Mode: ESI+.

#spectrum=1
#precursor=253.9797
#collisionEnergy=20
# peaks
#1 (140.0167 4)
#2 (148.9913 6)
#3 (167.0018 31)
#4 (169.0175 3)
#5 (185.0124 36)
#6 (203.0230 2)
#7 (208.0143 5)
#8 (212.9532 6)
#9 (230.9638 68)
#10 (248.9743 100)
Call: Reads as metal adduct ion.

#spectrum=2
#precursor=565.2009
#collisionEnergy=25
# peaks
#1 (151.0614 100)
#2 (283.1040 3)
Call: Composition C22H29N8O10+; not identified further.
Fragment ions: 151.0614 = C6H7N4O+
Chance of each structure for C11H14N4O5 [2M+H]+: 6-O-methylinosine, COc1ncnc2c1ncn2C1OC(CO)C(O)C1O (30%) | 1-Methylinosine, Cn1cnc2c(ncn2C2OC(CO)C(O)C2O)c1=O (12%) | dehydrocoformycin, O=C1CNC=Nc2c1ncn2C1OC(CO)C(O)C1O (3%) | none of these (55%)

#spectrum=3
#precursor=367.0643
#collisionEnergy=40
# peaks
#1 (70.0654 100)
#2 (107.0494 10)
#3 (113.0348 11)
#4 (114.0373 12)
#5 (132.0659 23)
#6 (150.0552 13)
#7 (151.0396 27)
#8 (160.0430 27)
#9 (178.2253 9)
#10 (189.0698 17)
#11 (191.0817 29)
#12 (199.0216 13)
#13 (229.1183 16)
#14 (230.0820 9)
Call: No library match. No formula scored well. Fragments with one fitting formula: 132.0659 C5H10NO3+, 113.0348 C4H5N2O2+, 107.0494 C7H7O+, 70.0654 C4H8N+.

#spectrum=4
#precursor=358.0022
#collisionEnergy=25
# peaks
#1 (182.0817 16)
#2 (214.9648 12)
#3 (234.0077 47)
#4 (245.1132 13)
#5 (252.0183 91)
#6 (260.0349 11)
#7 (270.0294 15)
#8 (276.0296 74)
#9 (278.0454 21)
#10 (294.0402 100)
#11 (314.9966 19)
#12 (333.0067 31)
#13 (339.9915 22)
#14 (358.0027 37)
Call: Reads as metal adduct ion.

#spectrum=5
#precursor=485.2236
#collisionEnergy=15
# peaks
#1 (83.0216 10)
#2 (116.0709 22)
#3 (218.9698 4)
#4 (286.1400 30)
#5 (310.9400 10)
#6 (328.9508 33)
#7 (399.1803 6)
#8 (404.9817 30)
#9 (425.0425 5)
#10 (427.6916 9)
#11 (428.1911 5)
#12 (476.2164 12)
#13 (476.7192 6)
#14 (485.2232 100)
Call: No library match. No formula scored well. Fragments with one fitting formula: 116.0709 C5H10NO2+.

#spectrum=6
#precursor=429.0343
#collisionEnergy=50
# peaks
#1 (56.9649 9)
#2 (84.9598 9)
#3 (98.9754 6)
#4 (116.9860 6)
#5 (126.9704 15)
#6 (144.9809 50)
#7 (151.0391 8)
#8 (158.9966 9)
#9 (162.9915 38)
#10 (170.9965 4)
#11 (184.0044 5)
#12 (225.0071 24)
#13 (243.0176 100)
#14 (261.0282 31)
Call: Reads as metal adduct ion.

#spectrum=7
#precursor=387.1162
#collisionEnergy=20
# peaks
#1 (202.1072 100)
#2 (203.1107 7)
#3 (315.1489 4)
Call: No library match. Candidate ion formulas, none certain: C15H23N4O4S2+ (score 0.11, explains 81%).

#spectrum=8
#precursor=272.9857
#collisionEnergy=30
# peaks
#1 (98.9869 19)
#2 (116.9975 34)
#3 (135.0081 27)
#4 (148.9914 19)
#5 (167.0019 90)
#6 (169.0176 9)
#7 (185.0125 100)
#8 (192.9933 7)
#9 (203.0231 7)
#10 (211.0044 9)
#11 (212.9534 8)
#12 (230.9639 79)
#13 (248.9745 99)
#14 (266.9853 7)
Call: Likely calcium adduct ion: CaC7H9N2O5S+.

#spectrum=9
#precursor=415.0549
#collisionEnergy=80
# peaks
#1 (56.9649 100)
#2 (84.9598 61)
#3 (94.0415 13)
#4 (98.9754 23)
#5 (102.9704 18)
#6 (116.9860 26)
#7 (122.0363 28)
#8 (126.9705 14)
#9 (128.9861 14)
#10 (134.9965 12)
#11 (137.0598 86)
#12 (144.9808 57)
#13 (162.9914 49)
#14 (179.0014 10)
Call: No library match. No formula scored well.

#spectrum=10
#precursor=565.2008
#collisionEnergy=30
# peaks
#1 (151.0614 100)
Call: Ion formula probably C22H29N8O10+. This scan alone may not settle the call.
Fragment ions: 151.0614 = C6H7N4O+
Chance of each structure for C11H14N4O5 [2M+H]+: 6-O-methylinosine, COc1ncnc2c1ncn2C1OC(CO)C(O)C1O (26%) | 1-Methylinosine, Cn1cnc2c(ncn2C2OC(CO)C(O)C2O)c1=O (10%) | dehydrocoformycin, O=C1CNC=Nc2c1ncn2C1OC(CO)C(O)C1O (3%) | none of these (61%)

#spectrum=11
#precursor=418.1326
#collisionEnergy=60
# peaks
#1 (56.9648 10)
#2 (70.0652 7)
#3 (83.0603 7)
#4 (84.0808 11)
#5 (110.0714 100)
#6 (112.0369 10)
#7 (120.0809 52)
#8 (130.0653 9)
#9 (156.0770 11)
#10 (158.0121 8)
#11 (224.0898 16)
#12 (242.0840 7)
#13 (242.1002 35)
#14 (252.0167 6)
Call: Composition C15H25NNaO11+; not identified further. This scan alone may not settle the call.
Fragment ions: 70.0652 = C4H8N+ | 84.0808 = C5H10N+ | 112.0369 = C3H7NNaO2+ | 120.0809 = C8H10N+ | 130.0653 = C9H8N+ | 224.0898 = C9H15NNaO4+ loss of C6H10O7 | 242.1002 = C9H17NNaO5+ loss of C6H8O6
Chance of each structure for C15H25NO11 [M+Na]+: GPL-25 terminal disaccharide, COC1C(OC2C(C(=O)O)OC(O)C(O)C2O)OC(C)C(NC(C)=O)C1O (7%) | CC(=O)NC1C(C)OC(CO)C(O)C1OC1OC(C(=O)O)C(O)C(O)C1O (5%) | none of these (88%)

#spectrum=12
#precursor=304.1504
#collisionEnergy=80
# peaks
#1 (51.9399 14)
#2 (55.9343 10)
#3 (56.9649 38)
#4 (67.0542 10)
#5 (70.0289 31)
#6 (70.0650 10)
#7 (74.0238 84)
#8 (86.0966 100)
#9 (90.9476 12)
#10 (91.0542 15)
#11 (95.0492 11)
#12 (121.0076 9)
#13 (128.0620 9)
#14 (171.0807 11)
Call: C12H22N3O6+; most likely C12H21N3O6 as [M+H]+. No structure assigned. This scan alone may not settle the call.
Fragment ions: 67.0542 = C5H7+ | 70.0289 = C3H4NO+ | 70.0650 = C4H8N+ | 74.0238 = C2H4NO2+ | 86.0966 = C5H12N+ | 91.0542 = C7H7+ | 95.0492 = C6H7O+
Chance of each structure for C12H21N3O6 [M+H]+: Asp-Leu-Gly, CC(C)CC(NC(=O)C(N)CC(=O)O)C(=O)NCC(=O)O (7%) | Ile-Asp-Gly, CCC(C)C(N)C(=O)NC(CC(=O)O)C(=O)NCC(=O)O (5%) | Leu-Gly-Asp, CC(C)CC(N)C(=O)NCC(=O)NC(CC(=O)O)C(=O)O (5%) | Asp-Ile-Gly, CCC(C)C(NC(=O)C(N)CC(=O)O)C(=O)NCC(=O)O (5%) | none of these (78%)

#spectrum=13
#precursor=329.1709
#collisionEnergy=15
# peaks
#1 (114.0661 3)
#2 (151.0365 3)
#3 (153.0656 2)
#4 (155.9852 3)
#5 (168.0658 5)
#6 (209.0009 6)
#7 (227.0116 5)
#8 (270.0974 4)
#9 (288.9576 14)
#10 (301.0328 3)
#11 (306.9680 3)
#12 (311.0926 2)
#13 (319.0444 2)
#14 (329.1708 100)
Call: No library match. No formula scored well. Precursor loses C3H9N to 270.0974. Fragments with one fitting formula: 168.0658 C8H10NO3+, 114.0661 C4H8N3O+.

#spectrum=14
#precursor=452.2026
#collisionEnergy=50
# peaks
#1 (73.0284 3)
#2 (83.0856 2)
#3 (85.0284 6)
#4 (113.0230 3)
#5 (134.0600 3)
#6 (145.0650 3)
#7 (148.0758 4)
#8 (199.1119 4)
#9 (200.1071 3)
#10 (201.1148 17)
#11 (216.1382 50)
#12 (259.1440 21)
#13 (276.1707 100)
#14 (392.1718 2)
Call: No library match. No formula scored well. Precursor loses C6H8O6 to 276.1707. Fragments with one fitting formula: 85.0284 C4H5O2+.

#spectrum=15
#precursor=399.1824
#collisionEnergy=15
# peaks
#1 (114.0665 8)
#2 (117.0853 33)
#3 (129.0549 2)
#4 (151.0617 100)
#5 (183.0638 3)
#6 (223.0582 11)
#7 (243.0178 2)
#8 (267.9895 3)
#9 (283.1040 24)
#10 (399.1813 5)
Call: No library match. No formula scored well. Fragments with one fitting formula: 151.0617 C6H7N4O+, 114.0665 C4H8N3O+.

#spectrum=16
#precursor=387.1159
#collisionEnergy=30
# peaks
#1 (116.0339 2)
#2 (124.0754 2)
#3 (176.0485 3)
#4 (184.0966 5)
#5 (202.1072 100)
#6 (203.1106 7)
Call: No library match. Candidate ion formulas, none certain: C15H23N4O4S2+ (score 0.18, explains 70%).

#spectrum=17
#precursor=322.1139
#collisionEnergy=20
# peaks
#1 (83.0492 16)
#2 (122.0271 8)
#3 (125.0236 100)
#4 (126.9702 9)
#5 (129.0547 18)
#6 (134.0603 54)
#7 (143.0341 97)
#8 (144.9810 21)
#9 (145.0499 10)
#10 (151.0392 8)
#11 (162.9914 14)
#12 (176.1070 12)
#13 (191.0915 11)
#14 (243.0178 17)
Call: Ion formula probably C12H20NO9+.
Fragment ions: 83.0492 = C5H7O+ | 125.0236 = C6H5O3+ loss of C6H15NO6 | 129.0547 = C6H9O3+ loss of C6H11NO6 | 143.0341 = C6H7O4+ loss of C6H13NO5 | 145.0499 = C6H9O4+ loss of C6H11NO5 | 151.0392 = C8H7O3+ loss of C4H13NO6 | 176.1070 = C11H14NO+ loss of CH6O8 | 191.0915 = C8H15O5+ loss of C4H5NO4

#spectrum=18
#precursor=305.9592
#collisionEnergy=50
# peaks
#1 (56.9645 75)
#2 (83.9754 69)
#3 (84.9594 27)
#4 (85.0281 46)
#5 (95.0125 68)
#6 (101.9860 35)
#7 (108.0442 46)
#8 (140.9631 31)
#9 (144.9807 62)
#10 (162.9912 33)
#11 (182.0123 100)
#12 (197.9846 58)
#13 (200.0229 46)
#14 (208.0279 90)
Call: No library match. No formula scored well. Fragments with one fitting formula: 95.0125 C5H3O2+, 85.0281 C4H5O2+.

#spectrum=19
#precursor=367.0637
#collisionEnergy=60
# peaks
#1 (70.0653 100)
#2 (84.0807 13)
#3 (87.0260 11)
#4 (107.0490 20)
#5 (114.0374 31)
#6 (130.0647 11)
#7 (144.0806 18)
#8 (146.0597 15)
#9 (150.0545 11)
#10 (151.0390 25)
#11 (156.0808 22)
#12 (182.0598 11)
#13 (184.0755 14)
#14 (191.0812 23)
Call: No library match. No formula scored well. Fragments with one fitting formula: 156.0808 C11H10N+, 144.0806 C10H10N+, 107.0490 C7H7O+, 84.0807 C5H10N+, 70.0653 C4H8N+.

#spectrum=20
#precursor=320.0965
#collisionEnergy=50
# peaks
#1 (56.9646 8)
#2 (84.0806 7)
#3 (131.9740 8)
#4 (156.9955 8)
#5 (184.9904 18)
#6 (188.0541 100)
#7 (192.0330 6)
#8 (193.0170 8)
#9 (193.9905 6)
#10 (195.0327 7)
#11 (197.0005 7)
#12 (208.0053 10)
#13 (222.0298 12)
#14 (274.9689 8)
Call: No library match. No formula scored well. Precursor loses C5H8O4 to 188.0541. Fragments with one fitting formula: 84.0806 C5H10N+.

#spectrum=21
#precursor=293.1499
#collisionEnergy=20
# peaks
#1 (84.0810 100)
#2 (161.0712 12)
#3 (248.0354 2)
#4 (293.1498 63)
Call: C15H21N2O4+; most likely C15H20N2O4 as [M+H]+. No structure assigned.
Fragment ions: 84.0810 = C5H10N+ | 161.0712 = C9H9N2O+ loss of C6H12O3 | 293.1498 = C15H21N2O4+ precursor

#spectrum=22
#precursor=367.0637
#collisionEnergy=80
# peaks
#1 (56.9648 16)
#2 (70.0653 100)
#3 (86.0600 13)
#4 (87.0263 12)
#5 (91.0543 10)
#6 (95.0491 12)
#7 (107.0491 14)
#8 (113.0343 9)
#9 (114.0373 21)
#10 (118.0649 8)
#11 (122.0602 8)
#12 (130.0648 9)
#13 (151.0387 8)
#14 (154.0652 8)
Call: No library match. Candidate ion formulas, none certain: C12H19N2O7S2+ (score 0.08, explains 82%). Fragments with one fitting formula: 122.0602 C7H8NO+, 118.0649 C8H8N+, 113.0343 C4H5N2O2+, 107.0491 C7H7O+, 95.0491 C6H7O+, 91.0543 C7H7+, 86.0600 C4H8NO+, 70.0653 C4H8N+.

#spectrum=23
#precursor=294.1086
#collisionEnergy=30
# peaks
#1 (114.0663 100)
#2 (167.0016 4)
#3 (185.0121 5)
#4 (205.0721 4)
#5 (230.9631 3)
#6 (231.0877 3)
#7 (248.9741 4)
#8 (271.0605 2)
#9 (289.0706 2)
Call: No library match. Candidate ion formulas, none certain: C13H16N3O5+ (score 0.30, explains 41%). Fragments with one fitting formula: 114.0663 C4H8N3O+.

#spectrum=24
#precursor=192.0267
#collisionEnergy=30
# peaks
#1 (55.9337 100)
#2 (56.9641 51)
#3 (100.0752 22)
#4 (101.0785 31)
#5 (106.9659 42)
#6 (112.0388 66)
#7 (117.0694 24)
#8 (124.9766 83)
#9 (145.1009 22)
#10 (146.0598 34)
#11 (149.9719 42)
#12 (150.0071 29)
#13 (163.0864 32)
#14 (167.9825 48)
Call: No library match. No formula scored well.

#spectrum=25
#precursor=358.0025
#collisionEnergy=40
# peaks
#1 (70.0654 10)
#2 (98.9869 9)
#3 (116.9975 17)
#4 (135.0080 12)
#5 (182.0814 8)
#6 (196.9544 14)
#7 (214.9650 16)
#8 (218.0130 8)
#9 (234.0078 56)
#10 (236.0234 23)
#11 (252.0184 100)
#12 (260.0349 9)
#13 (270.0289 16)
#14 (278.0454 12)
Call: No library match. No formula scored well. Precursor loses SO3 to 278.0454. Fragments with one fitting formula: 70.0654 C4H8N+.

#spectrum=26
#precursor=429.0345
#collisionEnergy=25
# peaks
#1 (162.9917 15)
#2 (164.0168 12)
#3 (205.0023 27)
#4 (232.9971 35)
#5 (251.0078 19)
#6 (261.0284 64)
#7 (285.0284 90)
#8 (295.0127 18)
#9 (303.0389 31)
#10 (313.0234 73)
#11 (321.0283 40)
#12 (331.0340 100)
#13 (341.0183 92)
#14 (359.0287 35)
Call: Reads as metal adduct ion.

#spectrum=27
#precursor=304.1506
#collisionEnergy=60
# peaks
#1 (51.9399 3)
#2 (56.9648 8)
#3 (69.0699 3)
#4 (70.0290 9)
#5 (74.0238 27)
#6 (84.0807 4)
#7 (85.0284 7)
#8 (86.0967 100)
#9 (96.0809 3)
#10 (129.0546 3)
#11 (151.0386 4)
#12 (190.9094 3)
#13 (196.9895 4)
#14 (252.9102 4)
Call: C12H22N3O6+; most likely C12H21N3O6 as [M+H]+. No structure assigned. This scan alone may not settle the call.
Fragment ions: 70.0290 = C3H4NO+ | 74.0238 = C2H4NO2+ | 85.0284 = C4H5O2+ | 86.0967 = C5H12N+ | 151.0386 = C8H7O3+ loss of C4H15N3O3
Chance of each structure for C12H21N3O6 [M+H]+: Asp-Leu-Gly, CC(C)CC(NC(=O)C(N)CC(=O)O)C(=O)NCC(=O)O (7%) | Ile-Asp-Gly, CCC(C)C(N)C(=O)NC(CC(=O)O)C(=O)NCC(=O)O (5%) | Leu-Gly-Asp, CC(C)CC(N)C(=O)NCC(=O)NC(CC(=O)O)C(=O)O (5%) | Asp-Ile-Gly, CCC(C)C(NC(=O)C(N)CC(=O)O)C(=O)NCC(=O)O (5%) | none of these (78%)

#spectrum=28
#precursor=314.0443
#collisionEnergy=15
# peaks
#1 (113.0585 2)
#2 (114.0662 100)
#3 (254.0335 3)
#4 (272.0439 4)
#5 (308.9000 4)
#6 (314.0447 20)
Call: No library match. Candidate ion formulas, none certain: C11H12N3O6S+ (score 0.88, explains 64%). Top candidate: [M+H]+ of C11H11N3O6S. Fragments with one fitting formula: 114.0662 C4H8N3O+.

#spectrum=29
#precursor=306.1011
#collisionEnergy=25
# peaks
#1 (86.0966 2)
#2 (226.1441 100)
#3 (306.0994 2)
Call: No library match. Candidate ion formulas, none certain: C12H20NO6S+ (score 0.85, explains 82%). Top candidate: [M+H]+ of C12H19NO6S. Precursor loses SO3 to 226.1441.

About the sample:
Study organism: Homo sapiens
Dataset: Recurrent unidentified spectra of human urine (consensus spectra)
